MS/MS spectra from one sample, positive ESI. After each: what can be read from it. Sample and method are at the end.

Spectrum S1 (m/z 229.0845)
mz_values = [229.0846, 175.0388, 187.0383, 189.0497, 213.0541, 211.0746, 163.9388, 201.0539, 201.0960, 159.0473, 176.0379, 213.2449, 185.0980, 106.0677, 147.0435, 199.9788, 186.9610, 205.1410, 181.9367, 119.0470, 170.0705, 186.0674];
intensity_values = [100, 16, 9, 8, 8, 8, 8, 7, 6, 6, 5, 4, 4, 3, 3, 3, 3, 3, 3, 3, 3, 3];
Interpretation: Best ion formula, uncertain: C14H13O3+. Retention time: 8.8 min.

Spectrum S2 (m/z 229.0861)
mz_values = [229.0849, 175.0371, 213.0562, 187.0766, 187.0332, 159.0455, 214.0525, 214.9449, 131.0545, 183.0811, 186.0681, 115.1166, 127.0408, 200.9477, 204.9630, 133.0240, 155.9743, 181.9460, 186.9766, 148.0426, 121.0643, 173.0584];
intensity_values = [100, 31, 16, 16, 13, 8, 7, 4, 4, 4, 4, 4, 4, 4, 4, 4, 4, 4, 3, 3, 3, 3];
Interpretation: Ion C14H13O3+, likely [M+H]+ of C14H12O3; structure open. Retention time: 8.8 min.

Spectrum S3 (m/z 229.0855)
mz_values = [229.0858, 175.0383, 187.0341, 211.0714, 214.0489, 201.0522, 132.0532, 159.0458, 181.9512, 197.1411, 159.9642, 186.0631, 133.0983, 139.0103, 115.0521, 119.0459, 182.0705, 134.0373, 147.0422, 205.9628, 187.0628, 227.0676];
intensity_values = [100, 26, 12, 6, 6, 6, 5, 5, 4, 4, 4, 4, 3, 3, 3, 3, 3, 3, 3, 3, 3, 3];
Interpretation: The ion is C14H13O3+. Retention time: 8.9 min.

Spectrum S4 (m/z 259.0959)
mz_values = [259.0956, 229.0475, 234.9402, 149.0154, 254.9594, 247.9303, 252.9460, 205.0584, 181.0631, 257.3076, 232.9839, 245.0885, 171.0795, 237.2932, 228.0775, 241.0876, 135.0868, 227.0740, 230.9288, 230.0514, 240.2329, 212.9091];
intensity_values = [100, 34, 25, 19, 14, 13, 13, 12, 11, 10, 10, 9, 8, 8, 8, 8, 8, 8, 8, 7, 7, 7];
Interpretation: Best ion formula, uncertain: C15H15O4+. Retention time: 8.9 min.

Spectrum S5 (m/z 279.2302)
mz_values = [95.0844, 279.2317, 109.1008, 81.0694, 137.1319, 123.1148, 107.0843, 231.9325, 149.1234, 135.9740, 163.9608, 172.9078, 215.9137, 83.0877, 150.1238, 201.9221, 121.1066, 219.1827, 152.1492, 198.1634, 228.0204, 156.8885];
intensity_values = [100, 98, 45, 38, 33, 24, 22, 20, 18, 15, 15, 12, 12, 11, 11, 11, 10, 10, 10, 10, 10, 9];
annotation = ["C7H11+ loss of C11H20O2", "precursor", "C8H13+ loss of C10H18O2", "C6H9+ loss of C12H22O2", "C10H17+ loss of C8H14O2", "", "C8H11+ loss of C10H20O2", "", "", "", "", "", "", "", "", "", "", "", "", "", "", ""]
Interpretation: Best ion formula, uncertain: C18H31O2+. (p = 0.63). Retention time: 8.9 min.

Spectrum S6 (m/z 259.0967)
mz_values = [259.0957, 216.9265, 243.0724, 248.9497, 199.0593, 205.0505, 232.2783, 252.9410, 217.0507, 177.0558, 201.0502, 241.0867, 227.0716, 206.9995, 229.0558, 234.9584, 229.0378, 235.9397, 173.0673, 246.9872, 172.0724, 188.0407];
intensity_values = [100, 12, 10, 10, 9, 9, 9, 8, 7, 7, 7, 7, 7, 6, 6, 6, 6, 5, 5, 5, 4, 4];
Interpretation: The ion is C15H15O4+. A better scan would help confirm this. Retention time: 8.9 min.

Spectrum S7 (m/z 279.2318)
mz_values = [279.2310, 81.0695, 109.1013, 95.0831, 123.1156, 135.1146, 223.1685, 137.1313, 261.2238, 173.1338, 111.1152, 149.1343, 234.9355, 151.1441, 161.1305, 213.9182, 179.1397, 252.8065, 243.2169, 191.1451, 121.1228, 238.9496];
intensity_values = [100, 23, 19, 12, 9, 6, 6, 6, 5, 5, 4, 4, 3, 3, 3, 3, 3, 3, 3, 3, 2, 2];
annotation = ["precursor", "C6H9+ loss of C12H22O2", "C8H13+ loss of C10H18O2", "", "C9H15+ loss of C9H16O2", "", "C14H23O2+ loss of C4H8", "C10H17+ loss of C8H14O2", "", "", "C8H15+ loss of C10H16O2", "", "", "", "", "", "", "", "", "", "", ""]
Interpretation: The ion is C18H31O2+. A better scan would help confirm this. (p = 0.98). Retention time: 8.9 min.

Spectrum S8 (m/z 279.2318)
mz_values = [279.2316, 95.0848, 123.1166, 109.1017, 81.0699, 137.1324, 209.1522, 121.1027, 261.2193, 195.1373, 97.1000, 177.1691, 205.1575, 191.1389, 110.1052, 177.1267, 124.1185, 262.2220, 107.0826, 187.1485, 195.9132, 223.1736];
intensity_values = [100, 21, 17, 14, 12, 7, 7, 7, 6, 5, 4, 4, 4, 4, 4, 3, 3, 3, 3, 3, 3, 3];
annotation = ["precursor", "C7H11+ loss of C11H20O2", "C9H15+ loss of C9H16O2", "C8H13+ loss of C10H18O2", "C6H9+ loss of C12H22O2", "C10H17+ loss of C8H14O2", "C13H21O2+ loss of C5H10", "", "C18H29O+ loss of H2O", "C12H19O2+ loss of C6H12", "C7H13+ loss of C11H18O2", "", "C14H21O+ loss of C4H10O", "", "", "C12H17O+ loss of C6H14O", "", "", "", "", "", ""]
Interpretation: Tentatively the lipid FA 18:3 (C18H30O2, [M+H]+). (p = 0.54). Retention time: 9.0 min.

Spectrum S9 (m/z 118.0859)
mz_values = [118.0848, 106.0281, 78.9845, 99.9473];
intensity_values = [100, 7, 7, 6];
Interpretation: Best ion formula, uncertain: C5H12NO2+. Retention time: 9.0 min.

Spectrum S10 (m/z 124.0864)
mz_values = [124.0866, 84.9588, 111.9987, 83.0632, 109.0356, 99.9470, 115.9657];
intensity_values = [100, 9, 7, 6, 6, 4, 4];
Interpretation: Best ion formula, uncertain: C6H10N3+. Retention time: 9.1 min.

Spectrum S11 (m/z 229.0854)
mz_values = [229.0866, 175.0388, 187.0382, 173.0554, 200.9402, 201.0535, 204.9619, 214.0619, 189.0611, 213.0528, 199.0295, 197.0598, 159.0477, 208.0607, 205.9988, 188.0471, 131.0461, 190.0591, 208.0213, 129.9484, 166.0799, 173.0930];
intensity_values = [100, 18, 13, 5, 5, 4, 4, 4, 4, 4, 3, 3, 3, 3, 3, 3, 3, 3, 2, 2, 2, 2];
annotation = ["precursor", "C10H7O3+ loss of C4H6", "C11H7O3+ loss of C3H6", "", "", "C12H9O3+ loss of C2H4", "", "", "", "C13H9O3+ loss of CH4", "", "C13H9O2+ loss of CH4O", "", "", "", "", "", "", "", "", "", ""]
Interpretation: Ion C14H13O3+, likely [M+H]+ of C14H12O3; structure open. (p = 0.82). Retention time: 9.1 min.

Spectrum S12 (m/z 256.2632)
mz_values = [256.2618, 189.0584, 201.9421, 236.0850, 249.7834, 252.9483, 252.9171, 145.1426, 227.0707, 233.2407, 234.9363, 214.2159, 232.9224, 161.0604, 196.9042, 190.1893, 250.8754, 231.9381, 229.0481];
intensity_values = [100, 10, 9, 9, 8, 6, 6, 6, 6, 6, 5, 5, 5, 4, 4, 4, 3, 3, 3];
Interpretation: Best ion formula, uncertain: C16H34NO+. A better scan would help confirm this. Retention time: 9.1 min.

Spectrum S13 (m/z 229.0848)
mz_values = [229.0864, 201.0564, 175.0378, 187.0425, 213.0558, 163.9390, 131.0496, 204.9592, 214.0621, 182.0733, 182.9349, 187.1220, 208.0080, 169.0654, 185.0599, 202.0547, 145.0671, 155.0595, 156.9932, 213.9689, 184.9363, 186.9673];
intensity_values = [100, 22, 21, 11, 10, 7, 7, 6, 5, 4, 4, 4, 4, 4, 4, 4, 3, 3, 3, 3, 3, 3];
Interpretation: Best ion formula, uncertain: C14H13O3+. Retention time: 9.2 min.

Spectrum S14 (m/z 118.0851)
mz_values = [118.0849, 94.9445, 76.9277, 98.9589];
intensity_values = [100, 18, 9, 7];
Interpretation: The ion is C5H12NO2+. A better scan would help confirm this. Retention time: 9.3 min.

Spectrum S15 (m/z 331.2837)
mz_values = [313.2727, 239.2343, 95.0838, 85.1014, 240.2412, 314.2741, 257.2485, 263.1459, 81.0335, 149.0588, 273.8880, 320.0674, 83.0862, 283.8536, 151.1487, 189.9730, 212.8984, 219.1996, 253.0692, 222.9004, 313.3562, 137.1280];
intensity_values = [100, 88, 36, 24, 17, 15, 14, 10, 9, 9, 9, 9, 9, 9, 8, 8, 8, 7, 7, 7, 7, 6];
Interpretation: Ion C19H39O4+, likely [M+H]+ of C19H38O4; structure open. Retention time: 9.3 min.

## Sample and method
Sample origin: Citrus sinensis
MS platform: maXis 4G
Preparation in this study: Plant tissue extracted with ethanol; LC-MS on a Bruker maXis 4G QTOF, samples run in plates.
Sample metadata: material: Budwood; genotype: rootstock: Swingle; strain: Valencia; health: Sick; hlb disease rating: 4
Title: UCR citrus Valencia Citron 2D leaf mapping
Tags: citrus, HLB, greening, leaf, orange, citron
